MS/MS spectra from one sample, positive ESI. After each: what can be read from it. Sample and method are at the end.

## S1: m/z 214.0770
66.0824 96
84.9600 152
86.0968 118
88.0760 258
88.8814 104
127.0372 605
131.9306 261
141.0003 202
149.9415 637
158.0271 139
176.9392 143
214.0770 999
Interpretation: No formula scored well. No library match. RT 111 s.

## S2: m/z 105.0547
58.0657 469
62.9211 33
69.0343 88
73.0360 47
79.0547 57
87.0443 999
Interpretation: Likely 4-Hydroxybutyric acid, O=C(O)CCCO (C4H8O3, [M+H]+). RT 111 s.
Possible structures for C4H8O3 [M+H]+ (probability): 4-Hydroxybutyric acid, O=C(O)CCCO 0.75 | 3-hydroxybutyric acid, CC(O)CC(=O)O 0.05 | something else 0.20
Assigned peaks: 87.0443 C4H7O2+ (loss of H2O) | 69.0343 C4H5O+ (loss of 2 H2O)

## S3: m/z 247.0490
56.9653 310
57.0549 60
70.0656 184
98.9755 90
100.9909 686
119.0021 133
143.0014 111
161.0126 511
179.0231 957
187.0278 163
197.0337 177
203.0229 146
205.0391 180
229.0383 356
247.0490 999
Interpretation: Reads as calcium adduct ion (CaC8H15O6+). RT 112 s.

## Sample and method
Source: Rattus norvegicus
Instrument: Q Exactive
Preparation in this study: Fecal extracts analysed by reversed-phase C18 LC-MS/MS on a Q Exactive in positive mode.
This injection: setting: normal light-dark cycle; treatment: prebiotic diet; material: feces
Dataset: ONR Primary - Rat - fecal
Repository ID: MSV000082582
